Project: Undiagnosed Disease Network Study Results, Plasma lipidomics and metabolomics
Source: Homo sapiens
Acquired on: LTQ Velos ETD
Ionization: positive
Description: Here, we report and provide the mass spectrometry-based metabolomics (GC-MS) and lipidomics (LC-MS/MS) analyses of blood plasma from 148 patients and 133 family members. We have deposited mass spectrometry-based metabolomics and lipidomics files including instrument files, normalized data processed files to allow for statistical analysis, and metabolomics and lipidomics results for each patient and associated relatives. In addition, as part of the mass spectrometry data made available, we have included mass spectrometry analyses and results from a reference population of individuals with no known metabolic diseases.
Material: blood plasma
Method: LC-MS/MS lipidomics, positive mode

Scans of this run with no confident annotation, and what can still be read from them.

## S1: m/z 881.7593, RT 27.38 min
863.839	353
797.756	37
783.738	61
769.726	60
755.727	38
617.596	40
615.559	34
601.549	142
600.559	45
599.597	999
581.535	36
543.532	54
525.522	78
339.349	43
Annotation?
Ion formula probably C57H101O6+.
Annotated peaks: 525.522: C34H69O3+; 599.597: C38H79O4+; 783.738: C56H95O+ loss of CH6O5

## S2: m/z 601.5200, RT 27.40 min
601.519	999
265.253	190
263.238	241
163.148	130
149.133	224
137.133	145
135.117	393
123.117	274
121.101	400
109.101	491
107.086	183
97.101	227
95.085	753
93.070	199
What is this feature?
C39H69O4+; most likely C39H70O5 as [M+H-H2O]+. No structure assigned. (p = 0.85).
Annotated peaks: 93.070: C7H9+; 95.085: C7H11+; 97.101: C7H13+; 107.086: C8H11+; 109.101: C8H13+; 121.101: C9H13+; 123.117: C9H15+; 135.117: C10H15+; 137.133: C10H17+; 149.133: C11H17+; 163.148: C12H19+; 263.238: C18H31O+; 265.253: C18H33O+; 601.519: C39H69O4+ precursor

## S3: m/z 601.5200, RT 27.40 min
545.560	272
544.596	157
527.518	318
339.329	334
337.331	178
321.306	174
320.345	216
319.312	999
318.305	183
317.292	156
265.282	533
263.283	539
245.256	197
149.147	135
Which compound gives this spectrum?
Ion formula probably C39H69O4+. This scan alone may not settle the call.

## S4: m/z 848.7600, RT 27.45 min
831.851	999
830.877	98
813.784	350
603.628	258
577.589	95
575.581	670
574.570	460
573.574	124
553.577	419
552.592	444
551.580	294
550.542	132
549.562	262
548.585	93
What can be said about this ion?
Ion formula probably C53H100NO6+. What was isolated is the M+2 isotope of that ion.

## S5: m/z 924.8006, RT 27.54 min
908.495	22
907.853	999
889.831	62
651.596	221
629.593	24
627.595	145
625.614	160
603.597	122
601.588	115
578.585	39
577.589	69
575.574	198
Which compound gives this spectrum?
The ion is C59H106NO6+. This scan alone may not settle the call. Some main peaks are unassigned, so the spectrum may be mixed.

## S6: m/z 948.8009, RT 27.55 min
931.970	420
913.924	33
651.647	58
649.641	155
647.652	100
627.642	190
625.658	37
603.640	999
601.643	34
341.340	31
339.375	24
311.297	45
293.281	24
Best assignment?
Ion formula probably C61H106NO6+.

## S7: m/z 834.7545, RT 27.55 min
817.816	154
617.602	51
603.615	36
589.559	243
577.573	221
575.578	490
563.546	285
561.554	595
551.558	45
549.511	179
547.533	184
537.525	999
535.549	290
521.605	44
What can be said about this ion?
Ion formula probably C52H100NO6+.
Annotated peaks: 521.605: C37H77+; 537.525: C35H69O3+; 575.578: C39H75O2+; 589.559: C39H73O3+

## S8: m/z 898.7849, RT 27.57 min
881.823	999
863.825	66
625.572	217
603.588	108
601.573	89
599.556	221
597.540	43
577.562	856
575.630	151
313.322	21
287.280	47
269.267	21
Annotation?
Ion formula probably C57H104NO6+.

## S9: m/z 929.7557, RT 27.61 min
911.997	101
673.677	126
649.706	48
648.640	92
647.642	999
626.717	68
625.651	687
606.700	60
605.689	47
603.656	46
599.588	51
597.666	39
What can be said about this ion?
The ion is C59H102NaO6+. This scan alone may not settle the call.

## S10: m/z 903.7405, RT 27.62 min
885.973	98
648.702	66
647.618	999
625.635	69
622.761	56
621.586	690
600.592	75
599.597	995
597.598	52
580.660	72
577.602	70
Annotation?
The ion is C57H100NaO6+. This scan alone may not settle the call.

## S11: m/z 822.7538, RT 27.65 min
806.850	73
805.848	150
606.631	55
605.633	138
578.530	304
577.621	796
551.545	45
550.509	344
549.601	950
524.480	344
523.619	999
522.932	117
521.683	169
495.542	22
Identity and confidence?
Ion formula probably C51H100NO6+.

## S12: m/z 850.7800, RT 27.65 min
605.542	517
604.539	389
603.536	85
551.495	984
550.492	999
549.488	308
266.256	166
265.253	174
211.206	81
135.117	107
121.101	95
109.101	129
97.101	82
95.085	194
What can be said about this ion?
Ion formula probably C53H102NO6+. What was isolated is the M+2 isotope of that ion.

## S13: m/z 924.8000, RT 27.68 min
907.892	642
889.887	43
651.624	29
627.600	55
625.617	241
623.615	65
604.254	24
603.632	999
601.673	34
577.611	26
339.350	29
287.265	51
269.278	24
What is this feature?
Ion formula probably C59H106NO6+. (p = 0.64).
Annotated peaks: 623.615: C44H79O+

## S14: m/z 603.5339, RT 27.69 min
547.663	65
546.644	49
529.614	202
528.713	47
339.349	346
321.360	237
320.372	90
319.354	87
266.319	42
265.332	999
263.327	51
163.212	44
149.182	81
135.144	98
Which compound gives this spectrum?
The ion is C39H71O4+. This scan alone may not settle the call.

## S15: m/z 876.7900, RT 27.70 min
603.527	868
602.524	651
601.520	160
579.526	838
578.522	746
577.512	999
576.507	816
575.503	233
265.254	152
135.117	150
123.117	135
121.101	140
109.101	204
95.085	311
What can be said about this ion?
Ion formula probably C55H104NO6+. What was isolated is the M+2 isotope of that ion.

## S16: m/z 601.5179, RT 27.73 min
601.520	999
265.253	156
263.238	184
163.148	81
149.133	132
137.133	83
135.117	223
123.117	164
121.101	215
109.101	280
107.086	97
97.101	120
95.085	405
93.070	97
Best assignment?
Ion formula probably C39H69O4+. (p = 0.85).
Annotated peaks: 93.070: C7H9+; 95.085: C7H11+; 97.101: C7H13+; 107.086: C8H11+; 109.101: C8H13+; 121.101: C9H13+; 123.117: C9H15+; 135.117: C10H15+; 137.133: C10H17+; 149.133: C11H17+; 163.148: C12H19+; 263.238: C18H31O+; 265.253: C18H33O+; 601.520: C39H69O4+ precursor

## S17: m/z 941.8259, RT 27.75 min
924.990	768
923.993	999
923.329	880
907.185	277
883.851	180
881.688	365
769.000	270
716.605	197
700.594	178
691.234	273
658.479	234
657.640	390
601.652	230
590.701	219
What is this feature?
Ion formula probably C59H109N2O6+. Another ion of the same compound would help confirm this.

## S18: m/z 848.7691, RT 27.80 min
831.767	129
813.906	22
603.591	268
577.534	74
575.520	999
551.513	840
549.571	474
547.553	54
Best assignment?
Ion formula probably C53H102NO6+.

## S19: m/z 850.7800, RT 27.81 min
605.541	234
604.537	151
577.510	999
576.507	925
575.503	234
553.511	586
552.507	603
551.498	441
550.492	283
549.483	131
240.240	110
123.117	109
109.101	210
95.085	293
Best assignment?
Ion formula probably C53H102NO6+. What was isolated is the M+2 isotope of that ion.

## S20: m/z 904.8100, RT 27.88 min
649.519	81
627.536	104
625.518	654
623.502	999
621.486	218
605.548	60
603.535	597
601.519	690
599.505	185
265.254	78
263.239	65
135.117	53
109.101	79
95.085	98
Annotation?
Small ions: 135.117 C10H15+, 109.101 C8H13+, 95.085 C7H11+.

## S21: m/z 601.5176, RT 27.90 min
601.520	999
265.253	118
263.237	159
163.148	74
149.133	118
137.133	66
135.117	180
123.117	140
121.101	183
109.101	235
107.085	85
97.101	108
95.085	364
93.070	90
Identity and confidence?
C39H69O4+; most likely C39H70O5 as [M+H-H2O]+. No structure assigned. (p = 0.85).
Annotated peaks: 93.070: C7H9+; 95.085: C7H11+; 97.101: C7H13+; 107.085: C8H11+; 109.101: C8H13+; 121.101: C9H13+; 123.117: C9H15+; 135.117: C10H15+; 137.133: C10H17+; 149.133: C11H17+; 163.148: C12H19+; 263.237: C18H31O+; 265.253: C18H33O+; 601.520: C39H69O4+ precursor

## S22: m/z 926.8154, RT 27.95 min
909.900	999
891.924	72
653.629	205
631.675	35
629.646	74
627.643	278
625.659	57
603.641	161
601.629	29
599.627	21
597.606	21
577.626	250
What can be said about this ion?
Ion formula probably C59H108NO6+. Some main peaks are unassigned, so the spectrum may be mixed.

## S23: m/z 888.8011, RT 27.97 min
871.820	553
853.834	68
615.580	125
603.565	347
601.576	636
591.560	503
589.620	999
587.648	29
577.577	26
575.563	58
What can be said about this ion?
Ion formula probably C56H106NO6+.

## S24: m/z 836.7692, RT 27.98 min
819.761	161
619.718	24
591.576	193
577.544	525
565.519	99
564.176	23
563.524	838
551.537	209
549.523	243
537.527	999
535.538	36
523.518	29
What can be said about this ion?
Ion formula probably C52H102NO6+. (p = 0.74).
Annotated peaks: 537.527: C35H69O3+; 549.523: C36H69O3+; 551.537: C36H71O3+; 565.519: C36H69O4+

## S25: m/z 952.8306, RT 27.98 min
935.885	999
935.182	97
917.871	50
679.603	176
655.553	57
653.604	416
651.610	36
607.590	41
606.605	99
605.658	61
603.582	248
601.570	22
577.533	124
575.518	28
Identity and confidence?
Ion formula probably C61H110NO6+. Some main peaks are unassigned, so the spectrum may be mixed.

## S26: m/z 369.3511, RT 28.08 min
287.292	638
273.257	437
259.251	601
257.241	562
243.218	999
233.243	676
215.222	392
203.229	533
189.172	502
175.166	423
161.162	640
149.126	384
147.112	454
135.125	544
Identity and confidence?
Ion formula probably C27H45+. This scan alone may not settle the call. Some main peaks are unassigned, so the spectrum may be mixed.

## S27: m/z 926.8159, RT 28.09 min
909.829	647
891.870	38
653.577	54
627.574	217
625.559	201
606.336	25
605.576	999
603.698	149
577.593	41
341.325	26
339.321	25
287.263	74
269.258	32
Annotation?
Ion formula probably C59H108NO6+. (p = 0.84).
Annotated peaks: 577.593: C39H77O2+; 625.559: C42H73O3+; 627.574: C42H75O3+

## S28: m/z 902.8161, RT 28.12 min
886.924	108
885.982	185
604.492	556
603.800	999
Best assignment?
The ion is C57H108NO6+.

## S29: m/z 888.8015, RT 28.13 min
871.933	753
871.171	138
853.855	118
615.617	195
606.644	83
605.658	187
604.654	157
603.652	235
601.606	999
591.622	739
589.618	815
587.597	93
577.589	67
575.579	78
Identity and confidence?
Ion formula probably C56H106NO6+.
